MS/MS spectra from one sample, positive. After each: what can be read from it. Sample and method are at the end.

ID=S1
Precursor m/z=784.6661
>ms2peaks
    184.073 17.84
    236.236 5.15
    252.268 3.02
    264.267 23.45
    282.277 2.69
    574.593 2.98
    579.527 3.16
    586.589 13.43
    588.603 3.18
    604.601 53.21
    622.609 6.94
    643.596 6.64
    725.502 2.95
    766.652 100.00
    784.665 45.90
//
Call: Composition C46H90NO8+; not identified further. A better scan would help confirm this. RT 7.9 min.

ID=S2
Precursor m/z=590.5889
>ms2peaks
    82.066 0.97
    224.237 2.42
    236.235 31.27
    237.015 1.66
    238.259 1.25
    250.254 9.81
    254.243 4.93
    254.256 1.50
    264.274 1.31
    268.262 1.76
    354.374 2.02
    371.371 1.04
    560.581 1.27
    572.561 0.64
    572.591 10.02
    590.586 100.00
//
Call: Composition C39H76NO2+; not identified further. A better scan would help confirm this. RT 8.3 min.

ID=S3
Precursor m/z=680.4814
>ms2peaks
    383.141 2.64
    439.204 7.52 = C26H32O4P+
    495.264 27.32 = C30H40O4P+
    551.329 27.39 = C34H48O4P+
    607.391 36.52 = C38H56O4P+ (loss of C4H11N)
    663.453 100.00 = C42H64O4P+ (loss of NH3)
    680.476 8.18 = C42H67NO4P+ (precursor)
//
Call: Likely Tris(2,4-di-tert-butylphenyl)phosphate, CC(C)(C)c1ccc(OP(=O)(Oc2ccc(C(C)(C)C)cc2C(C)(C)C)Oc2ccc(C(C)(C)C)cc2C(C)(C)C)c(C(C)(C)C)c1 (C42H63O4P, [M+NH4]+). Likely class: Organic phosphoric acids and derivatives. Estimated probability 0.73. RT 7.6 min.
Ranked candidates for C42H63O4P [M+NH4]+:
- Tris(2,4-di-tert-butylphenyl)phosphate, CC(C)(C)c1ccc(OP(=O)(Oc2ccc(C(C)(C)C)cc2C(C)(C)C)Oc2ccc(C(C)(C)C)cc2C(C)(C)C)c(C(C)(C)C)c1, p=73%
- tris(3,5-ditert-butylphenyl) phosphate, CC(C)(C)c1cc(OP(=O)(Oc2cc(C(C)(C)C)cc(C(C)(C)C)c2)Oc2cc(C(C)(C)C)cc(C(C)(C)C)c2)cc(C(C)(C)C)c1, p=4%
- other, p=23%

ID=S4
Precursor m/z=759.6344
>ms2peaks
    140.071 2.82
    184.074 88.71 = C5H15NO4P+
    185.077 11.44
    250.248 2.15
    264.270 4.98 = C18H34N+
    378.372 9.27 = C25H48NO+
    600.586 3.22
    600.611 21.63 = C41H78NO+
    616.671 2.54
    618.617 87.75 = C41H80NO2+
    698.581 4.50
    699.513 3.60
    741.623 3.71
    757.111 1.87
    757.266 1.87
    759.637 100.00 = C43H88N2O6P+ (precursor)
//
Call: Best ion formula, uncertain: C43H88N2O6P+. Estimated probability 0.86. RT 8.0 min.

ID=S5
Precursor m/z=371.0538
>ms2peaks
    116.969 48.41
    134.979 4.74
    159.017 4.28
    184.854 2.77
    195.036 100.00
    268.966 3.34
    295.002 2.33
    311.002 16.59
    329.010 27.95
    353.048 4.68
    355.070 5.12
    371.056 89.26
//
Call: Reads as metal adduct ion. Estimated probability 0.78. RT 7.8 min.

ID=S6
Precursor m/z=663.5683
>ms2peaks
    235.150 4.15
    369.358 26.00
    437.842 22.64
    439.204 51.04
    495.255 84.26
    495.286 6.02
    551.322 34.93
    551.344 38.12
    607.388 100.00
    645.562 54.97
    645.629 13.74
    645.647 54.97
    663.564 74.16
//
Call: Best ion formula, uncertain: C45H75O3+. A better scan would help confirm this. RT 8.5 min.

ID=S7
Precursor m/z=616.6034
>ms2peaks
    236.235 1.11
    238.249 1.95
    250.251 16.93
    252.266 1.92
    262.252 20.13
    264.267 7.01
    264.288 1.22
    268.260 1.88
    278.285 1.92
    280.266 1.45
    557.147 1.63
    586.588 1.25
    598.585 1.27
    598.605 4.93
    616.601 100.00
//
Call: Best ion formula, uncertain: C41H78NO2+. Another ion of the same compound would help confirm this. RT 8.3 min.

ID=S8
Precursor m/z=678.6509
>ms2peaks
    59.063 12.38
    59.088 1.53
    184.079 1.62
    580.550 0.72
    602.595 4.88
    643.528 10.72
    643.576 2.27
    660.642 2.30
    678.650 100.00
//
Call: Reads as inorganic or metal-containing ion. Estimated probability 0.80. RT 8.0 min.

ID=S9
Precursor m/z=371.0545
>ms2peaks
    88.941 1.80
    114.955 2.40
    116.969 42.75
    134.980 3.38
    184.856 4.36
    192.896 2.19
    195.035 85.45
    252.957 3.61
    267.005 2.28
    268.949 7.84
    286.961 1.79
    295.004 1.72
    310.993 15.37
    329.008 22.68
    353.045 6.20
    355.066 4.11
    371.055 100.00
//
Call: Reads as metal adduct ion. Estimated probability 0.78. RT 8.3 min.

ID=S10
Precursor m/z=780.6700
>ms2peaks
    184.074 3.01 = C9H12O4+•
    250.252 4.12
    251.295 0.65
    264.268 12.16 = C18H34N+
    282.275 1.14
    420.319 0.56
    597.490 3.29
    600.605 6.93 = C41H78NO+
    600.645 1.33 = C42H82N+
    602.617 1.83
    618.620 2.02 = C41H80NO2+
    618.631 1.35
    721.512 1.82
    737.547 1.10
    745.626 1.48
    745.644 0.56
    780.671 100.00 = C47H90NO7+ (precursor)
//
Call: Ion C47H90NO7+, likely [M+H-H2O]+ of C47H91NO8; structure open. Estimated probability 0.89. RT 8.2 min.

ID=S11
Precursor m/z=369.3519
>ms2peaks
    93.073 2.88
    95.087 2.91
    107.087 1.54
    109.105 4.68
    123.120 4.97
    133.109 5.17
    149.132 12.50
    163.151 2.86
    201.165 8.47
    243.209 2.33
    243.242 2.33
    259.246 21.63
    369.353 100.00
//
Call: Best ion formula, uncertain: C27H45+. RT 8.0 min.

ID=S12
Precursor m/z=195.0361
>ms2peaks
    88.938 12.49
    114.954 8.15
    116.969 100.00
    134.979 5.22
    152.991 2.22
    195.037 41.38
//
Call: Reads as inorganic or metal-containing ion. Estimated probability 0.80. RT 8.2 min.

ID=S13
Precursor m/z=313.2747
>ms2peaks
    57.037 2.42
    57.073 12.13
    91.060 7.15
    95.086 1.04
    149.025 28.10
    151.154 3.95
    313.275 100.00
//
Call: Best ion formula, uncertain: C19H37O3+. A better scan would help confirm this. RT 7.9 min.

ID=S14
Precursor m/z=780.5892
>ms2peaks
    184.071 0.92
    294.317 1.32
    307.300 1.35
    389.305 40.01 = C25H41O3+
    392.291 18.88 = C20H43NO4P+
    512.320 3.22
    639.569 11.95 = C43H75O3+
    745.638 0.99
    762.583 2.75 = C45H81NO6P+ (loss of H2O)
    778.151 1.77
    780.589 100.00 = C45H83NO7P+ (precursor)
//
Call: A weak lead: PE O-40:5, C45H82NO7P, [M+H]+. Estimated probability 0.52. RT 7.7 min.

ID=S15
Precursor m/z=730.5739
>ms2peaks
    294.314 2.53 = C20H40N+
    339.290 59.47 = C21H39O3+
    392.293 24.66
    462.306 4.67
    589.556 14.29 = C39H73O3+
    712.574 3.20
    730.572 100.00 = C41H81NO7P+ (precursor)
//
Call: A weak lead: PE O-36:2, C41H80NO7P, [M+H]+. Estimated probability 0.55. RT 7.7 min.

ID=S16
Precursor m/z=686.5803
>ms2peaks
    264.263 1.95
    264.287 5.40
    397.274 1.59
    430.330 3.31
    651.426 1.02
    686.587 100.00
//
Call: Best ion formula, uncertain: C42H81KNO3+. Another ion of the same compound would help confirm this. RT 8.5 min.

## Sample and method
Organism listed for the study: Homo sapiens/Rattus norvegicus
Method: QTOF positive mode
Study: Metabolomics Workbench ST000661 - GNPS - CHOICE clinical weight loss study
